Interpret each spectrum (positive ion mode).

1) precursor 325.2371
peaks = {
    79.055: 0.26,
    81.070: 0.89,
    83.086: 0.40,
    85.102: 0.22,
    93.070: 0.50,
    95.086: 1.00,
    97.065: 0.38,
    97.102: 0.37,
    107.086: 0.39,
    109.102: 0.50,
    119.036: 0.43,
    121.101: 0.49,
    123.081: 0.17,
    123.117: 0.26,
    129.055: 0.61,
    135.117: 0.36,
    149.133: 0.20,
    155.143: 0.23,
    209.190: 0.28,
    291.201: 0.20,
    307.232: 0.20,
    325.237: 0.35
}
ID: A weak lead: MG 16:3, C19H32O4, [M+H]+. (p = 0.51). Elutes at 306 s.
Annotated peaks: m/z 79.055 C6H7+ | m/z 81.070 C6H9+ | m/z 83.086 C6H11+ | m/z 85.102 C6H13+ | m/z 93.070 C7H9+ | m/z 95.086 C7H11+ | m/z 97.065 C6H9O+ | m/z 97.102 C7H13+ | m/z 107.086 C8H11+ | m/z 109.102 C8H13+ | m/z 121.101 C9H13+ | m/z 123.081 C8H11O+ | m/z 123.117 C9H15+ | m/z 129.055 C6H9O3+ | m/z 135.117 C10H15+ | m/z 149.133 C11H17+ | m/z 155.143 C10H19O+ | m/z 209.190 C14H25O+ | m/z 325.237 C19H33O4+ (precursor)

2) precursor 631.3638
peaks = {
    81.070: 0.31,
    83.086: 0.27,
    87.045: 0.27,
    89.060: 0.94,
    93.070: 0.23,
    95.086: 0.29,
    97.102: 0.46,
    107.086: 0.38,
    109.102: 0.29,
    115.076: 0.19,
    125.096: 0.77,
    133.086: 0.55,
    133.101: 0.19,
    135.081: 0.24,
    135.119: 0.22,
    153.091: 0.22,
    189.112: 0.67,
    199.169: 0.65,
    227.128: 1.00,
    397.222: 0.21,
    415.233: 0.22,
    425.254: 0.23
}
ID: Low-mass fragments fit 125.096 C8H13O+, 115.076 C6H11O2+, 109.102 C8H13+, 107.086 C8H11+, 97.102 C7H13+, 95.086 C7H11+, 93.070 C7H9+, 89.060 C4H9O2+, 87.045 C4H7O2+, 83.086 C6H11+, 81.070 C6H9+. Commonly read as 89.060 (polyethylene glycol unit), though other structures fit. Elutes at 306 s.

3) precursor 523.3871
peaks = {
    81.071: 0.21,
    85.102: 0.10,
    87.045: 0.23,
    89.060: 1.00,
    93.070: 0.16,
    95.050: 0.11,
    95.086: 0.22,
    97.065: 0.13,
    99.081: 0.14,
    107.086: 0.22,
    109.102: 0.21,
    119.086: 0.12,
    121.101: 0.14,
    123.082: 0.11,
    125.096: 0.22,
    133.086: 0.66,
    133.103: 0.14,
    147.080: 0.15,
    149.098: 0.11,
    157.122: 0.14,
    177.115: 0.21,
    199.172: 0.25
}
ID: Low-mass fragments fit 125.096 C8H13O+, 121.101 C9H13+, 119.086 C9H11+, 109.102 C8H13+, 107.086 C8H11+, 99.081 C6H11O+, 97.065 C6H9O+, 95.086 C7H11+, 95.050 C6H7O+, 93.070 C7H9+, 89.060 C4H9O2+, 87.045 C4H7O2+, 85.102 C6H13+, 81.071 C6H9+. Commonly read as 89.060 (polyethylene glycol unit), though other structures fit. Formula candidates: C26H56N2O6P+ 0.18. Elutes at 307 s.

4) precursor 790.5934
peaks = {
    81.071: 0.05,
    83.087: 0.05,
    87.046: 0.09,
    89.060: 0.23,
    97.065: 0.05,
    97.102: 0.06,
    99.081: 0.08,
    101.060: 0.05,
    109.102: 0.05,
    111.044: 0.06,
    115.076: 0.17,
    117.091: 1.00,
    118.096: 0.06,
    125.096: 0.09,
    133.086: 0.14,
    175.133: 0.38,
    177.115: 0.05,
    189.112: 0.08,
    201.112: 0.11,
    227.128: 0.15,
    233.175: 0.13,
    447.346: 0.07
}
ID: Low-mass fragments fit 125.096 C8H13O+, 117.091 C6H13O2+, 115.076 C6H11O2+, 111.044 C6H7O2+, 109.102 C8H13+, 101.060 C5H9O2+, 99.081 C6H11O+, 97.102 C7H13+, 89.060 C4H9O2+. Commonly read as 89.060 (polyethylene glycol unit), though other structures fit. Elutes at 308 s.

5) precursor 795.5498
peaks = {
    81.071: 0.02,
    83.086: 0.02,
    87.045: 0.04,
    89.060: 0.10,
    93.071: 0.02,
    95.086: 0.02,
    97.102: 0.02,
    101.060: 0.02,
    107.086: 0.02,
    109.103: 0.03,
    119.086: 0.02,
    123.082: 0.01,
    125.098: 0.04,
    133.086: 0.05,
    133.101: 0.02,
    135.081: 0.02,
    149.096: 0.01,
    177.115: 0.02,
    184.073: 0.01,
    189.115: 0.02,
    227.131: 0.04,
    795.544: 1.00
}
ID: Low-mass fragments fit 149.096 C10H13O+, 119.086 C9H11+, 107.086 C8H11+, 101.060 C5H9O2+, 97.102 C7H13+, 95.086 C7H11+, 89.060 C4H9O2+, 87.045 C4H7O2+, 83.086 C6H11+, 81.071 C6H9+. Commonly read as 89.060 (polyethylene glycol unit), though other structures fit. Elutes at 308 s.

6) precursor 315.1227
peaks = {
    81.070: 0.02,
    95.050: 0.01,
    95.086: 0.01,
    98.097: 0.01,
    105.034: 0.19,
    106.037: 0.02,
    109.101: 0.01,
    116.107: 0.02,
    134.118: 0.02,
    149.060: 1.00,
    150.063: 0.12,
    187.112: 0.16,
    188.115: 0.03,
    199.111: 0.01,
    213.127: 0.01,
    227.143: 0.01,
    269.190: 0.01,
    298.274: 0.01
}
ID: Tentatively Diethylene glycol dibenzoate, O=C(OCCOCCOC(=O)c1ccccc1)c1ccccc1 (C18H18O5, [M+H]+). (p = 0.53). Elutes at 309 s.
Chance of each structure for C18H18O5 [M+H]+: Diethylene glycol dibenzoate, O=C(OCCOCCOC(=O)c1ccccc1)c1ccccc1 (53%) | something else (47%)
Annotated peaks: m/z 105.034 C7H5O+ | m/z 149.060 C9H9O2+ | m/z 187.112 C13H15O+

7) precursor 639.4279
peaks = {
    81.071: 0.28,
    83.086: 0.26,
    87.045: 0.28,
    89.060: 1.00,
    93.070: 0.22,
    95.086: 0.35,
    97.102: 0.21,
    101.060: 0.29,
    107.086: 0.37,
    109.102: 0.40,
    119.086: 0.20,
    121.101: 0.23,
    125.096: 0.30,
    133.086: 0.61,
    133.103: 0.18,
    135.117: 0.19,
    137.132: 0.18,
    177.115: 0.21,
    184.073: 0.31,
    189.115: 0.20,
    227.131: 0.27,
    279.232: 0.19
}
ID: Low-mass fragments fit 137.132 C10H17+, 135.117 C10H15+, 121.101 C9H13+, 119.086 C9H11+, 109.102 C8H13+, 107.086 C8H11+, 101.060 C5H9O2+, 97.102 C7H13+, 95.086 C7H11+, 93.070 C7H9+, 89.060 C4H9O2+, 87.045 C4H7O2+, 83.086 C6H11+, 81.071 C6H9+. Commonly read as 89.060 (polyethylene glycol unit), though other structures fit. Elutes at 310 s.

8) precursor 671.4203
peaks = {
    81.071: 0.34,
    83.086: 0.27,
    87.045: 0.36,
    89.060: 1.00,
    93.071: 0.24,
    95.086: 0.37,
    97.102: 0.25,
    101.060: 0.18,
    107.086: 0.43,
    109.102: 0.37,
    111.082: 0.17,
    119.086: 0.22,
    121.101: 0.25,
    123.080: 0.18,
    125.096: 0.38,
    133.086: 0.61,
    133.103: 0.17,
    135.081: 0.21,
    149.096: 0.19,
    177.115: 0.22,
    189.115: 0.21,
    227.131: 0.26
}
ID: Low-mass fragments fit 125.096 C8H13O+, 121.101 C9H13+, 119.086 C9H11+, 109.102 C8H13+, 107.086 C8H11+, 101.060 C5H9O2+, 97.102 C7H13+, 95.086 C7H11+, 89.060 C4H9O2+, 87.045 C4H7O2+, 83.086 C6H11+. Commonly read as 89.060 (polyethylene glycol unit), though other structures fit. Elutes at 310 s.

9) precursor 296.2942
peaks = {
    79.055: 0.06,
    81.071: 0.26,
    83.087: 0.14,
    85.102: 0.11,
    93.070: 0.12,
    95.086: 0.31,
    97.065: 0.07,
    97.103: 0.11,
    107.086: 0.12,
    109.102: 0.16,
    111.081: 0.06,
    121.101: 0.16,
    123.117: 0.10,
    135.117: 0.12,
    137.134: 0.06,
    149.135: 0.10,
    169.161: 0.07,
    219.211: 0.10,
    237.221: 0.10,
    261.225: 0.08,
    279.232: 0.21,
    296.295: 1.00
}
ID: Mass differences fit C3H9N to 237.221. Low-mass fragments fit 123.117 C9H15+, 111.081 C7H11O+, 109.102 C8H13+, 97.065 C6H9O+, 95.086 C7H11+, 93.070 C7H9+, 85.102 C6H13+, 81.071 C6H9+, 79.055 C6H7+. Elutes at 311 s.

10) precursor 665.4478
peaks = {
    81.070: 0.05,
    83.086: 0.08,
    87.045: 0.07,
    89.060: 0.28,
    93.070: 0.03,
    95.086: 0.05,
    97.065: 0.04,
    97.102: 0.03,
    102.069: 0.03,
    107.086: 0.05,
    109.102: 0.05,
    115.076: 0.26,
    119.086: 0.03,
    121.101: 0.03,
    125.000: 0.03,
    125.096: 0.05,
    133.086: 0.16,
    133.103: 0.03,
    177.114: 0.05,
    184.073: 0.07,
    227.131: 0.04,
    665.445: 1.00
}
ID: C32H66NaO12+; most likely C32H66O12 as [M+Na]+. No structure assigned. This ion alone may not settle the call. (p = 0.79). Elutes at 312 s.
Annotated peaks: m/z 81.070 C6H9+ | m/z 83.086 C6H11+ | m/z 87.045 C4H7O2+ | m/z 89.060 C4H9O2+ | m/z 93.070 C7H9+ | m/z 95.086 C7H11+ | m/z 97.065 C6H9O+ | m/z 97.102 C7H13+ | m/z 107.086 C8H11+ | m/z 109.102 C8H13+ | m/z 115.076 C6H11O2+ | m/z 119.086 C9H11+ | m/z 121.101 C9H13+ | m/z 125.096 C8H13O+ | m/z 184.073 C9H12O4+• | m/z 665.445 C32H66NaO12+ (precursor)

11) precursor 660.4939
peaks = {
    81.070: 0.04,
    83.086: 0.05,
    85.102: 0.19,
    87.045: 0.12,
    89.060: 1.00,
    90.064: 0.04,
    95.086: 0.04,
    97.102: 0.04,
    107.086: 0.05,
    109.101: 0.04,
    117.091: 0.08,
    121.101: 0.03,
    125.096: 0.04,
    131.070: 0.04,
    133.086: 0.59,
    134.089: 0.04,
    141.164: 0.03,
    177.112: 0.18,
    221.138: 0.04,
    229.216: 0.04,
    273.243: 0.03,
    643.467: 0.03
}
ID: Low-mass fragments fit 117.091 C6H13O2+, 107.086 C8H11+, 89.060 C4H9O2+, 87.045 C4H7O2+, 85.102 C6H13+. Commonly read as 89.060 (polyethylene glycol unit), though other structures fit. Elutes at 312 s.

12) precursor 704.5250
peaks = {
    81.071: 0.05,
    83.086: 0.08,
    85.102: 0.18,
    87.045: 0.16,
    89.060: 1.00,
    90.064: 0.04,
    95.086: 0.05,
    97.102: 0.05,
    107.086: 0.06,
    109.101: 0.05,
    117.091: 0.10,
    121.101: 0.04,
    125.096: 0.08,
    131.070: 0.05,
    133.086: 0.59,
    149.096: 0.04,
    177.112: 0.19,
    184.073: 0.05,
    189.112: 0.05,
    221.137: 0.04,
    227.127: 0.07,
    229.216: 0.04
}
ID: Low-mass fragments fit 117.091 C6H13O2+, 109.101 C8H13+, 107.086 C8H11+, 97.102 C7H13+, 89.060 C4H9O2+, 87.045 C4H7O2+, 85.102 C6H13+, 83.086 C6H11+, 81.071 C6H9+. Commonly read as 89.060 (polyethylene glycol unit), though other structures fit. Elutes at 313 s.

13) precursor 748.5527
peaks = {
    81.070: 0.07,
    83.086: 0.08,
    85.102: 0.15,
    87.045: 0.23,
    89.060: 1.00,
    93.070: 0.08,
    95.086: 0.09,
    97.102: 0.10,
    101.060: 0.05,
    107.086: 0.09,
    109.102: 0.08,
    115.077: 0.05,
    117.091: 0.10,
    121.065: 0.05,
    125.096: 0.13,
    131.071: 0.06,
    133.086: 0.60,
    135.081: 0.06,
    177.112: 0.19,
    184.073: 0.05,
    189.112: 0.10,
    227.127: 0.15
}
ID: Low-mass fragments fit 131.071 C6H11O3+, 121.065 C8H9O+, 117.091 C6H13O2+, 109.102 C8H13+, 107.086 C8H11+, 101.060 C5H9O2+, 97.102 C7H13+, 95.086 C7H11+, 93.070 C7H9+, 89.060 C4H9O2+, 87.045 C4H7O2+, 85.102 C6H13+, 83.086 C6H11+, 81.070 C6H9+. Commonly read as 89.060 (polyethylene glycol unit), though other structures fit. Elutes at 313 s.

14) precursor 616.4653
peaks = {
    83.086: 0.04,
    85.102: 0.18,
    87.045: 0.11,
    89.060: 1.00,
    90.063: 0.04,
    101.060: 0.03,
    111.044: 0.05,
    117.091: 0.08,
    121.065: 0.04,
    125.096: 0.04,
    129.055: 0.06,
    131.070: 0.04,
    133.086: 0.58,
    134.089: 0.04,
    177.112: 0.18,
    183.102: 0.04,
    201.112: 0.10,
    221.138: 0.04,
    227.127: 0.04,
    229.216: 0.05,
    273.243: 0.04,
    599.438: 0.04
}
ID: [M+NH4]+ of C30H62O11; a weak lead is CCCCCCCCCCOCCOCCOCCOCCOCCOCCOCCOCCOCCOCCO or something close to it. (p = 0.58). Elutes at 313 s.
Chance of each structure for C30H62O11 [M+NH4]+: CCCCCCCCCCOCCOCCOCCOCCOCCOCCOCCOCCOCCOCCO (58%) | something else (42%)
Annotated peaks: m/z 83.086 C6H11+ | m/z 85.102 C6H13+ | m/z 87.045 C4H7O2+ | m/z 89.060 C4H9O2+ | m/z 111.044 C6H7O2+ | m/z 117.091 C6H13O2+ | m/z 129.055 C6H9O3+ | m/z 177.112 C8H17O4+ | m/z 183.102 C10H15O3+ | m/z 201.112 C10H17O4+ | m/z 229.216 C14H29O2+

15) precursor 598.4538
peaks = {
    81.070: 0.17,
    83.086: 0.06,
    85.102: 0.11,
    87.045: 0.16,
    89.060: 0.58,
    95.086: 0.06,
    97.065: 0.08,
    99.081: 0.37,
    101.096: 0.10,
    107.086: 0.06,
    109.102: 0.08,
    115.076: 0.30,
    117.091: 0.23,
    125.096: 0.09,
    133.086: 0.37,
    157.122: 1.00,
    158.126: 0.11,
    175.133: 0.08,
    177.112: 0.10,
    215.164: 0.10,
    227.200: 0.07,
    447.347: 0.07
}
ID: Best ion formula, uncertain: C30H64NO10+. This ion alone may not settle the call. (p = 0.56). Elutes at 314 s.
Annotated peaks: m/z 81.070 C6H9+ | m/z 83.086 C6H11+ | m/z 85.102 C6H13+ | m/z 87.045 C4H7O2+ | m/z 89.060 C4H9O2+ | m/z 95.086 C7H11+ | m/z 97.065 C6H9O+ | m/z 99.081 C6H11O+ | m/z 101.096 C6H13O+ | m/z 107.086 C8H11+ | m/z 109.102 C8H13+ | m/z 115.076 C6H11O2+ | m/z 117.091 C6H13O2+ | m/z 125.096 C8H13O+ | m/z 157.122 C9H17O2+ | m/z 175.133 C9H19O3+ | m/z 177.112 C8H17O4+ | m/z 215.164 C12H23O3+ | m/z 227.200 C14H27O2+

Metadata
Source given for the study: environmental samples
Instrument: Q Exactive
Preparation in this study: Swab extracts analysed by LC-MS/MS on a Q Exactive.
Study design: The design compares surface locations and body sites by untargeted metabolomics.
Run details: material: car surface swab
Study: MS Human habitat Group 3
Repository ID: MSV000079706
